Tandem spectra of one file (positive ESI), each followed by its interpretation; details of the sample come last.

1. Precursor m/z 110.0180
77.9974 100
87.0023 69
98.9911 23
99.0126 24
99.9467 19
Probably not a sample metabolite as such: magnesium adduct ion, MgC2H7O2Na+. A better scan would help confirm this. Estimated probability 0.80. RT 314 s.

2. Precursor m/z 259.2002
86.0936 15
98.9724 7
132.0072 5
156.9814 5
160.1333 100 C8H18NO2+ (loss of C5H9NO)
162.1429 7
174.9918 7
176.0201 5
177.0081 12
185.1631 11 C10H21N2O+ (loss of C3H6O2)
185.9274 5
188.0402 6
211.0709 5
213.1416 5
222.0811 5
224.2081 5
252.9594 7
259.2010 82 C13H27N2O3+ precursor
Best ion formula, uncertain: C13H27N2O3+. Likely class: Carboxylic acids and derivatives. Estimated probability 0.59. RT 277 s.

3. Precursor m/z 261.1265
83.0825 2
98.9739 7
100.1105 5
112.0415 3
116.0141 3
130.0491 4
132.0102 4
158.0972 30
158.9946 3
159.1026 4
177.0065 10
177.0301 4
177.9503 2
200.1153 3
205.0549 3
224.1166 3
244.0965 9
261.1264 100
Best ion formula, uncertain: C11H21N2O3S+. RT 290 s.

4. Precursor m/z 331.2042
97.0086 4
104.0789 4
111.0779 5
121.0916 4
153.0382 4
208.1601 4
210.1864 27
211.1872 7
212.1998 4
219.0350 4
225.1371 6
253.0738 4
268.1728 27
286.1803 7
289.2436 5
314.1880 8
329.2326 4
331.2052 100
Ion formula C16H31N2O3S+; adduct and structure open. A better scan would help confirm this. RT 318 s.

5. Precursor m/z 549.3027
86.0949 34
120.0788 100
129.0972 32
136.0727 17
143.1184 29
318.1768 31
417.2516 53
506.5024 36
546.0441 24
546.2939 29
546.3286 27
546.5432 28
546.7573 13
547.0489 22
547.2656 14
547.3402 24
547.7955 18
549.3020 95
By mass alone: 86.0949 C5H12N+. RT 267 s.

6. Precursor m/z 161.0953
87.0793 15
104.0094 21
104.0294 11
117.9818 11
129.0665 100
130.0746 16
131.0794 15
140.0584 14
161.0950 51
Best ion formula, uncertain: C11H13O+. A better scan would help confirm this. Much of the strong signal is not assigned to this ion. RT 316 s.

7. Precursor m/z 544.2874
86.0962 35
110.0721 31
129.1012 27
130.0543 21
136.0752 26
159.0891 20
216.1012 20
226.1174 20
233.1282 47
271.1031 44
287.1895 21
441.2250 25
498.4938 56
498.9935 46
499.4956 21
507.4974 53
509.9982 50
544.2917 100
By mass alone: 86.0962 C5H12N+. RT 317 s.

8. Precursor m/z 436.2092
86.0919 17
104.0518 20 C4H10NS+
132.1026 17
144.0118 24 CH6NO7+
159.0842 46
162.0211 30 C5H8NO3S+
179.0487 27
287.1403 16 C13H23N2O3S+
288.1387 18 C17H22NOS+
292.9394 15
304.8206 16
305.1628 39
307.1694 58
320.2072 19 C15H30NO6+
357.0864 15
359.1658 14
434.1945 70
436.2090 100 C18H34N3O7S+ precursor
Best ion formula, uncertain: C18H34N3O7S+. A better scan would help confirm this. Estimated probability 0.72. RT 283 s.

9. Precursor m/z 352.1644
84.0794 10 C5H10N+
104.0546 9
120.0789 74 C8H10N+
123.0801 8 C8H11O+
129.0981 13
159.0887 8
188.0694 77 C11H10NO2+
193.0037 11
205.0984 42 C16H13+
209.0924 9 C10H13N2O3+
254.1587 8
284.0240 8
284.1889 8
334.8122 11
335.6855 8
349.7212 11
350.2087 8
352.1646 100 C20H22N3O3+ precursor
[M+H]+ of C20H21N3O3; probably H-phe-trp-oh, NC(Cc1ccccc1)C(=O)NC(Cc1c[nH]c2ccccc12)C(=O)O or a near isomer. Likely class: Carboxylic acids and derivatives. Estimated probability 0.75. RT 267 s.
Candidates for C20H21N3O3 [M+H]+, with the chance of each: H-phe-trp-oh, NC(Cc1ccccc1)C(=O)NC(Cc1c[nH]c2ccccc12)C(=O)O 43% | other 57%

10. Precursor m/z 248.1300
79.0546 5 C6H7+
86.9937 6
109.0985 4
121.9958 4
122.0256 52 C3H8NO2S+
127.1121 29 C8H15O+
147.0474 5 C6H11O2S+
149.0219 4
159.0818 63 C8H15OS+ (loss of C3H7NO2)
160.0836 7
170.0689 4
186.9416 7
205.0802 4
209.0184 4
218.1610 5
231.1059 7
236.1187 4
248.1300 100 C11H22NO3S+ precursor
Best ion formula, uncertain: C11H22NO3S+. Likely class: Carboxylic acids and derivatives. Estimated probability 0.57. RT 270 s.

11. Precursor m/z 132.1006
74.9329 8
86.0952 96 C5H12N+ (loss of CH2O2)
89.0114 13
90.9813 12
97.9878 8
113.9571 7
120.0271 14
121.0251 13
121.9643 8
132.1019 100 C6H14NO2+ precursor
Best ion formula, uncertain: C6H14NO2+. Estimated probability 0.66. RT 302 s.
Candidates for C6H13NO2 [M+H]+, with the chance of each: Isoleucine, CCC(C)C(N)C(=O)O 13% | other 87%

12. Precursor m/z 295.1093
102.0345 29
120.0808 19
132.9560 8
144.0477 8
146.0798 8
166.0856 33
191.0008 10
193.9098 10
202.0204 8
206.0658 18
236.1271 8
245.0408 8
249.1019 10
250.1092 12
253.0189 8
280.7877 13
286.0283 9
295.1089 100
Best ion formula, uncertain: C14H19N2O3S+. A better scan would help confirm this. RT 271 s.

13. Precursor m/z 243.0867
85.0651 2
108.0112 2
145.0749 3 C9H9N2+ (loss of C3H2N2O2)
156.9805 1
165.1264 2
170.0678 2
172.0855 21 C10H10N3+ (loss of C2HNO2)
184.0118 2
184.0462 2
190.1102 2
198.0652 8 C11H8N3O+ (loss of CH3NO)
198.0937 2
200.0797 5 C11H10N3O+ (loss of HNCO)
201.0329 2
201.1472 2
216.0745 11 C11H10N3O2+ (loss of HCN)
218.0951 1
243.0862 100 C12H11N4O2+ precursor
Tentatively lumichrome, Cc1cc2nc3[nH]c(=O)[nH]c(=O)c3nc2cc1C (C12H10N4O2, [M+H]+). Likely class: Pteridines and derivatives. Estimated probability 0.58. RT 280 s.
Candidates for C12H10N4O2 [M+H]+, with the chance of each: lumichrome, Cc1cc2nc3[nH]c(=O)[nH]c(=O)c3nc2cc1C 58% | other 42%

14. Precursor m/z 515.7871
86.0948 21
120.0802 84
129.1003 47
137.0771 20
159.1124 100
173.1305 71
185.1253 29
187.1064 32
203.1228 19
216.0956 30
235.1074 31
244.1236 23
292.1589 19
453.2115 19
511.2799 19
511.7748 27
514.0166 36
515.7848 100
By mass alone: 120.0802 C8H10N+, 86.0948 C5H12N+. RT 310 s.

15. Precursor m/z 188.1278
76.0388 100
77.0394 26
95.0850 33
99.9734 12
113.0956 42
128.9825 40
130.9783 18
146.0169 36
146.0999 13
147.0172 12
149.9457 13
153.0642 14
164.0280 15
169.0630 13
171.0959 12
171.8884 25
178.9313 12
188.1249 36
Tentatively N-Heptanoylglycine, CCCCCCC(=O)NCC(=O)O (C9H17NO3, [M+H]+). RT 284 s.

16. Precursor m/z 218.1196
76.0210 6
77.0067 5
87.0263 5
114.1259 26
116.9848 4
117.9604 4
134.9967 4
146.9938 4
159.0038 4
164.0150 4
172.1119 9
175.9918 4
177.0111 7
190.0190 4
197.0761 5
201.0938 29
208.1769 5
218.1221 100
By mass alone: 114.1259 C7H16N+. RT 298 s.

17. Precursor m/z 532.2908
126.0211 31 C2H8NO3S+
145.0987 7
197.1310 6 C15H17+
199.1459 9 C15H19+
213.1622 8 C16H21+
225.1261 6 C16H17O+
253.1941 10 C19H25+
281.2251 6 C21H29+
307.2346 9
335.2390 10
460.2518 10 C26H38NO4S+ (loss of H8O4)
478.2641 100
479.2618 24 C23H43O8S+ (loss of C3H3N)
496.2705 33 C26H42NO6S+ (loss of 2 H2O)
498.2777 8
514.2841 17 C26H44NO7S+ (loss of H2O)
515.2820 9
532.2887 9 C26H46NO8S+ precursor
Ion formula C26H46NO8S+; adduct and structure open. Likely class: Steroids and steroid derivatives. Estimated probability 0.99. RT 330 s.

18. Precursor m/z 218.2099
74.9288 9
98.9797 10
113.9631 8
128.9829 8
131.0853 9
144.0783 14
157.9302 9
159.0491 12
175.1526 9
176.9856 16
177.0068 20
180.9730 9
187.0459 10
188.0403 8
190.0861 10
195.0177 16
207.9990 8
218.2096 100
Best ion formula, uncertain: C12H28NO2+. A better scan would help confirm this. RT 291 s.

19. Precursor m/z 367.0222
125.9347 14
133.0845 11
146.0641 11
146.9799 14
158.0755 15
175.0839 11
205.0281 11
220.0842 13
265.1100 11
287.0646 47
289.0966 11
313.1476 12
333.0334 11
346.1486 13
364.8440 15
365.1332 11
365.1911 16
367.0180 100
Neutral losses: H2S to 333.0334, SO3 to 287.0646. RT 300 s.

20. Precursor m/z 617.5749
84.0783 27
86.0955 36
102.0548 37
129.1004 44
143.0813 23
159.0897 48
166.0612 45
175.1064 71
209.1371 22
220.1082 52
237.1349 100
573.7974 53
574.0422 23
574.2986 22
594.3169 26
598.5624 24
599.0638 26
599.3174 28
By mass alone: 102.0548 C4H8NO2+, 86.0955 C5H12N+. RT 294 s.

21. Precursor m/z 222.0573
107.0495 3 C7H7O+
112.9947 3
118.0667 3
121.0051 2
121.0625 5
143.0770 2
144.0748 3
157.9849 3
162.0349 5 C9H8NS+ (loss of C2H4O2)
170.0606 3
176.0568 13
177.0089 3
188.0677 2 C11H10NO2+ (loss of H2S)
203.9781 3
204.0466 39 C11H10NOS+ (loss of H2O)
205.0511 7
208.9837 3
222.0572 100 C11H12NO2S+ precursor
Likely formula C11H11NO2S ([M+H]+, ion C11H12NO2S+). Estimated probability 0.78. RT 299 s.

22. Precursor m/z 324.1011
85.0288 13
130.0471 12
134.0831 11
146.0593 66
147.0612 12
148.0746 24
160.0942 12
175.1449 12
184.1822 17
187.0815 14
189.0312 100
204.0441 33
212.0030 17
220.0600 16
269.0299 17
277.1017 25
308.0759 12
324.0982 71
Formula candidates: C14H18N3O4S+ (score 0.26, explains 67%). By mass alone: 85.0288 C4H5O2+. RT 312 s.

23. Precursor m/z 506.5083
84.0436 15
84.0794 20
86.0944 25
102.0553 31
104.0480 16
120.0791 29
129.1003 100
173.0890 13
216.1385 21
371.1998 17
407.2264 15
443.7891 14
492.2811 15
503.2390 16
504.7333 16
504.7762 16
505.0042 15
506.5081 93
By mass alone: 102.0553 C4H8NO2+, 84.0794 C5H10N+, 84.0436 C4H6NO+. RT 270 s.

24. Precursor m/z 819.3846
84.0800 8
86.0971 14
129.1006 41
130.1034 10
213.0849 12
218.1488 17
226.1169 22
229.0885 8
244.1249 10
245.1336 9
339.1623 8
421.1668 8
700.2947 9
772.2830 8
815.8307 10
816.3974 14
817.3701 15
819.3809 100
By mass alone: 86.0971 C5H12N+, 84.0800 C5H10N+. RT 274 s.

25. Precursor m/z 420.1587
109.0675 5
132.0787 8 C9H10N+
136.9039 6
180.1050 6 C7H18NO2S+
183.0507 5
197.1136 6
203.9555 5
210.0991 6
211.1148 10
269.0588 6 C11H13N2O4S+
281.1343 11
298.1176 5
298.7658 6
299.1379 100
300.1397 12
312.9346 5
313.1982 5
320.1329 6
Likely formula C20H25N3O5S ([M+H]+, ion C20H26N3O5S+). A better scan would help confirm this. Estimated probability 0.72. RT 321 s.

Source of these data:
Species: Mus musculus
Instrument: maXis
Study: CalTech murine model autism study
MassIVE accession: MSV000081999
